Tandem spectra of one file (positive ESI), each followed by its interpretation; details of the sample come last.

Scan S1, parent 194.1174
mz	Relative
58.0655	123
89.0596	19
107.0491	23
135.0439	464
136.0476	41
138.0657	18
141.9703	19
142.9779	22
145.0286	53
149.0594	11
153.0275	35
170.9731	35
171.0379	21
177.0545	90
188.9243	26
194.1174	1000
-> C11H16NO2+; most likely C11H15NO2 as [M+H]+. No structure assigned. This scan alone may not settle the call. Elutes at 3 s.
Peak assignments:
  58.0655 C3H8N+
  107.0491 C7H7O+
  135.0439 C8H7O2+
  194.1174 precursor
Ranked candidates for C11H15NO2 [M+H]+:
  Butyl 4-aminobenzoate, CCCCOC(=O)c1ccc(N)cc1: 8%
  CNC(C)Cc1cccc(C(=O)O)c1 (in silico): 5%
  4-[2-(methylamino)propyl]benzoic acid, CNC(C)Cc1ccc(C(=O)O)cc1: 3%
  something else: 84%

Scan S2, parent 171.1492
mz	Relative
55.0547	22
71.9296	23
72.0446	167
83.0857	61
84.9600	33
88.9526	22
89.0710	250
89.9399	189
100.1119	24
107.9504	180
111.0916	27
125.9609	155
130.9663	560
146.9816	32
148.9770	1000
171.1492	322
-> Best ion formula, uncertain: C9H19N2O+. Much of the strong signal is not assigned to this ion. Elutes at 3 s.

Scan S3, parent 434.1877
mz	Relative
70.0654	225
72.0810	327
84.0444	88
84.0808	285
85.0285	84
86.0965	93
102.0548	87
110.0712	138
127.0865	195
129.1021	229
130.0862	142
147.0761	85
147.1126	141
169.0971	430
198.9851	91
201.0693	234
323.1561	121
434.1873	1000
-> C17H32N5O4S2+; most likely C17H31N5O4S2 as [M+H]+. No structure assigned. This scan alone may not settle the call. Elutes at 18 s.
Peak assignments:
  70.0654 C4H8N+
  72.0810 C4H10N+
  84.0444 C4H6NO+
  84.0808 C5H10N+
  85.0285 C4H5O2+
  86.0965 C5H12N+
  102.0548 C4H8NO2+
  110.0712 C5H8N3+
  127.0865 C6H11N2O+
  130.0862 C6H12NO2+
  147.0761 C5H11N2O3+
  147.1126 C6H15N2O2+
  169.0971 C8H13N2O2+
  323.1561 C12H27N4O2S2+
  434.1873 precursor

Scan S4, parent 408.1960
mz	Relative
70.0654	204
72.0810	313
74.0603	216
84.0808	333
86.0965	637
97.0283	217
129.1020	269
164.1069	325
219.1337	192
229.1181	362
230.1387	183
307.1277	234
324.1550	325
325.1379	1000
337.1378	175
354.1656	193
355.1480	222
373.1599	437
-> Precursor loses H2O + NH3 to 373.1599, 3 H2O to 354.1656. Small ions: 164.1069 C10H14NO+, 97.0283 C5H5O2+, 86.0965 C5H12N+, 84.0808 C5H10N+, 74.0603 C3H8NO+, 72.0810 C4H10N+, 70.0654 C4H8N+. Ranked ion formulas (unconfirmed): C16H30N3O9+ 0.34. Elutes at 23 s.

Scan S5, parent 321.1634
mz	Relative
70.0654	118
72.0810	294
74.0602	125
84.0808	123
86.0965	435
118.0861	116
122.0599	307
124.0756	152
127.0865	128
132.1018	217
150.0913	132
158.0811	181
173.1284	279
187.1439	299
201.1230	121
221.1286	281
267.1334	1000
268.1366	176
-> C13H25N2O7+; most likely C13H24N2O7 as [M+H]+. No structure assigned. This scan alone may not settle the call. Elutes at 24 s.
Peak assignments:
  70.0654 C4H8N+
  72.0810 C4H10N+
  74.0602 C3H8NO+
  84.0808 C5H10N+
  86.0965 C5H12N+
  118.0861 C5H12NO2+
  122.0599 C7H8NO+
  124.0756 C7H10NO+
  127.0865 C6H11N2O+
  132.1018 C6H14NO2+
  150.0913 C9H12NO+
  158.0811 C7H12NO3+
  173.1284 C8H17N2O2+
  187.1439 C9H19N2O2+
  201.1230 C9H17N2O3+
  221.1286 C12H17N2O2+
  267.1334 C13H19N2O4+

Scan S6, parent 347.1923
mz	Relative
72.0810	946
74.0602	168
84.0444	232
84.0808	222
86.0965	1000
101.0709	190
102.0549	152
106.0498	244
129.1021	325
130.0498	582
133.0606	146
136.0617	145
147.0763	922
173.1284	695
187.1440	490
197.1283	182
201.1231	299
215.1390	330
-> C14H27N4O6+; most likely C14H26N4O6 as [M+H]+. No structure assigned. Class: Polypeptides. Elutes at 25 s.
Peak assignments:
  72.0810 C4H10N+
  74.0602 C3H8NO+
  84.0444 C4H6NO+
  84.0808 C5H10N+
  86.0965 C5H12N+
  101.0709 C4H9N2O+
  102.0549 C4H8NO2+
  106.0498 C3H8NO3+
  130.0498 C5H8NO3+
  133.0606 C4H9N2O3+
  147.0763 C5H11N2O3+
  173.1284 C8H17N2O2+
  187.1440 C9H19N2O2+
  197.1283 C10H17N2O2+
  201.1231 C9H17N2O3+
  215.1390 C10H19N2O3+
Ranked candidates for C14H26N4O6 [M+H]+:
  Leu-Ser-Gln, CC(C)CC(N)C(=O)NC(CO)C(=O)NC(CCC(N)=O)C(=O)O: 8%
  Ser-Leu-Gln, CC(C)CC(NC(=O)C(N)CO)C(=O)NC(CCC(N)=O)C(=O)O: 6%
  something else: 86%

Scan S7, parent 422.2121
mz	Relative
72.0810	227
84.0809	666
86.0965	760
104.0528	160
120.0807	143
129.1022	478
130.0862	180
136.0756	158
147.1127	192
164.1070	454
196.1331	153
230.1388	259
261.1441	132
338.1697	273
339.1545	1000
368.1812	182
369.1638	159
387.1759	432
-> C17H32N3O9+; most likely C17H31N3O9 as [M+H]+. No structure assigned. Class: Carboxylic acids and derivatives. This scan alone may not settle the call. Elutes at 26 s.
Peak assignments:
  72.0810 C4H10N+
  84.0809 C5H10N+
  86.0965 C5H12N+
  130.0862 C6H12NO2+
  147.1127 C6H15N2O2+
  164.1070 C10H14NO+
  196.1331 C11H18NO2+
  230.1388 C11H20NO4+
  261.1441 C11H21N2O5+
  338.1697 C16H24N3O5+
  339.1545 C16H23N2O6+
  368.1812 C17H26N3O6+
  369.1638 C17H25N2O7+
  387.1759 C17H27N2O8+

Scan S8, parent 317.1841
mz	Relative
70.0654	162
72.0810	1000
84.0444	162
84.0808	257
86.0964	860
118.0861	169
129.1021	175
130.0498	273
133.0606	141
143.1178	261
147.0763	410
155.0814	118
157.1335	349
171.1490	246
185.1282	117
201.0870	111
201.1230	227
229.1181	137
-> Ranked ion formulas (unconfirmed): C18H25N2O3+ 0.69. Top candidate: [M+H]+ of C18H24N2O3. Assuming C18H25N2O3+: fragment formulas: 201.1230 C9H17N2O3+, 185.1282 C9H17N2O2+, 171.1490 C9H19N2O+, 157.1335 C8H17N2O+, 155.0814 C7H11N2O2+, 147.0763 C5H11N2O3+, 143.1178 C7H15N2O+, 133.0606 C4H9N2O3+, 130.0498 C5H8NO3+, 118.0861 C5H12NO2+, 86.0964 C5H12N+, 84.0808 C5H10N+, 84.0444 C4H6NO+, 72.0810 C4H10N+, 70.0654 C4H8N+. Elutes at 27 s.

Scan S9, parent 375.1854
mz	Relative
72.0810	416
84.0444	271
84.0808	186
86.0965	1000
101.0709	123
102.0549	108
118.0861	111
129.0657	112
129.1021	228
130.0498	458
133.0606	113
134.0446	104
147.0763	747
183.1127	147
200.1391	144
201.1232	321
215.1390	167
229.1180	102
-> [M+H]+ of C15H26N4O7; a weak lead is Leu-Asp-Gln, CC(C)CC(N)C(=O)NC(CC(=O)O)C(=O)NC(CCC(N)=O)C(=O)O or something close to it. Class: Polypeptides. Elutes at 27 s.
Peak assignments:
  72.0810 C4H10N+
  84.0444 C4H6NO+
  84.0808 C5H10N+
  86.0965 C5H12N+
  101.0709 C4H9N2O+
  102.0549 C4H8NO2+
  118.0861 C5H12NO2+
  129.0657 C5H9N2O2+
  130.0498 C5H8NO3+
  133.0606 C4H9N2O3+
  134.0446 C4H8NO4+
  147.0763 C5H11N2O3+
  183.1127 C9H15N2O2+
  200.1391 C9H18N3O2+
  201.1232 C9H17N2O3+
  215.1390 C10H19N2O3+
  229.1180 C10H17N2O4+
Ranked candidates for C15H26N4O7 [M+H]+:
  Leu-Asp-Gln, CC(C)CC(N)C(=O)NC(CC(=O)O)C(=O)NC(CCC(N)=O)C(=O)O: 16%
  something else: 84%

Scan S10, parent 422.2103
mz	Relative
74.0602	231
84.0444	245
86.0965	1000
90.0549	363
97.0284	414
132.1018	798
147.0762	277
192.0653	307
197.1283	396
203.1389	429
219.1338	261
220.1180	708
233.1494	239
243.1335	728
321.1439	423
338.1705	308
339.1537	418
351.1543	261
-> Small ions: 147.0762 C5H11N2O3+, 132.1018 C6H14NO2+, 97.0284 C5H5O2+, 90.0549 C3H8NO2+, 86.0965 C5H12N+, 84.0444 C4H6NO+, 74.0602 C3H8NO+. Elutes at 36 s.

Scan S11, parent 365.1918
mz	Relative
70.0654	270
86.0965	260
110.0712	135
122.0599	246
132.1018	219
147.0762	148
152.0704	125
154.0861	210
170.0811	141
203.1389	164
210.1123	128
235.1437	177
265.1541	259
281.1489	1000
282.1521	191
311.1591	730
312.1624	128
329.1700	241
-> Best ion formula, uncertain: C15H29N2O8+. Elutes at 38 s.
Peak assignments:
  70.0654 C4H8N+
  86.0965 C5H12N+
  122.0599 C7H8NO+
  132.1018 C6H14NO2+
  147.0762 C5H11N2O3+
  152.0704 C8H10NO2+
  154.0861 C8H12NO2+
  170.0811 C8H12NO3+
  203.1389 C9H19N2O3+
  235.1437 C13H19N2O2+
  265.1541 C14H21N2O3+
  281.1489 C14H21N2O4+
  311.1591 C15H23N2O5+
  329.1700 C15H25N2O6+

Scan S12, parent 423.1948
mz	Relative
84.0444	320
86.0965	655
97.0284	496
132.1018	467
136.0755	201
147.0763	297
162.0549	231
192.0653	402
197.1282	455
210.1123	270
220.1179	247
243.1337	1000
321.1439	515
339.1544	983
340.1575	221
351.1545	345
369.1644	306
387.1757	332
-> C17H31N2O10+; most likely C17H30N2O10 as [M+H]+. No structure assigned. Class: Carboxylic acids and derivatives. Elutes at 39 s.
Peak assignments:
  84.0444 C4H6NO+
  86.0965 C5H12N+
  97.0284 C5H5O2+
  132.1018 C6H14NO2+
  147.0763 C5H11N2O3+
  162.0549 C9H8NO2+
  192.0653 C10H10NO3+
  197.1282 C10H17N2O2+
  210.1123 C11H16NO3+
  220.1179 C9H18NO5+
  243.1337 C11H19N2O4+
  321.1439 C16H21N2O5+
  339.1544 C16H23N2O6+
  351.1545 C17H23N2O6+
  369.1644 C17H25N2O7+
  387.1757 C17H27N2O8+
Ranked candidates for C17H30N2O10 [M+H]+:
  CC(C)CC(NC(=O)C(CCC(=O)O)NCC(=O)C(O)C(O)C(O)CO)C(=O)O (in silico): 6%
  N-Fructosyl isoleucylglutamate, CCC(C)C(NCC1(O)OCC(O)C(O)C1O)C(=O)NC(CCC(=O)O)C(=O)O: 5%
  something else: 89%

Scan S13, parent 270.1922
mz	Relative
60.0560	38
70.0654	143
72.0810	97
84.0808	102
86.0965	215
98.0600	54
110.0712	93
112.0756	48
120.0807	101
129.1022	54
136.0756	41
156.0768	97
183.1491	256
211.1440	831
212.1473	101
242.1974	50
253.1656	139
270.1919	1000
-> [M+H]+ of C12H23N5O2; a weak lead is cyclo(L-Leu-Arg), CC(C)CC1NC(=O)C(CCCNC(=N)N)NC1=O or something close to it. Class: Carboxylic acids and derivatives. Elutes at 43 s.
Peak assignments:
  70.0654 C4H8N+
  72.0810 C4H10N+
  84.0808 C5H10N+
  86.0965 C5H12N+
  98.0600 C5H8NO+
  110.0712 C5H8N3+
  112.0756 C6H10NO+
  156.0768 C6H10N3O2+
  183.1491 C10H19N2O+
  211.1440 C11H19N2O2+
  242.1974 C11H24N5O+
  253.1656 C12H21N4O2+
  270.1919 precursor
Ranked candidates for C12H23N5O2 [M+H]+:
  cyclo(L-Leu-Arg), CC(C)CC1NC(=O)C(CCCNC(=N)N)NC1=O: 36%
  CCC(C)C1NC(=O)C(CCCNC(=N)N)NC1=O (in silico): 8%
  something else: 56%

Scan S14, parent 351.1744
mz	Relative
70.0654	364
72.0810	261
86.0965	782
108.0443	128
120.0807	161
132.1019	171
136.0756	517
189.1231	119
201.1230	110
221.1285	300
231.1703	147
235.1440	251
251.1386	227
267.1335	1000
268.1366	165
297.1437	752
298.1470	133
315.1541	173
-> C14H27N2O8+; most likely C14H26N2O8 as [M+H]+. No structure assigned. Class: Carboxylic acids and derivatives. Elutes at 43 s.
Peak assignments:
  70.0654 C4H8N+
  72.0810 C4H10N+
  86.0965 C5H12N+
  108.0443 C6H6NO+
  132.1019 C6H14NO2+
  189.1231 C8H17N2O3+
  201.1230 C9H17N2O3+
  221.1285 C12H17N2O2+
  231.1703 C11H23N2O3+
  235.1440 C13H19N2O2+
  251.1386 C13H19N2O3+
  267.1335 C13H19N2O4+
  297.1437 C14H21N2O5+
  315.1541 C14H23N2O6+
Ranked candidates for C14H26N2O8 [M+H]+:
  CC(C)CC(NC(=O)CNCC(=O)C(O)C(O)C(O)CO)C(=O)O (in silico): 10%
  CCC(C)C(NC(=O)CNCC(=O)C(O)C(O)C(O)CO)C(=O)O (in silico): 3%
  something else: 87%

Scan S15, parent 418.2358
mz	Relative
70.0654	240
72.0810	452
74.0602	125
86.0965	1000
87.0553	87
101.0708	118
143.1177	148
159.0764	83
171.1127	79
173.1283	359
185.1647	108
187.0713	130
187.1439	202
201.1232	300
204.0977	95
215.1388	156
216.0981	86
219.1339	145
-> Small ions: 159.0764 C6H11N2O3+, 143.1177 C7H15N2O+, 101.0708 C4H9N2O+, 87.0553 C3H7N2O+, 86.0965 C5H12N+, 74.0602 C3H8NO+, 72.0810 C4H10N+, 70.0654 C4H8N+. Ranked ion formulas (unconfirmed): C19H36N3O5S+ 0.41. Elutes at 44 s.

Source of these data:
Species: Mus musculus
MS platform: Q Exactive
Run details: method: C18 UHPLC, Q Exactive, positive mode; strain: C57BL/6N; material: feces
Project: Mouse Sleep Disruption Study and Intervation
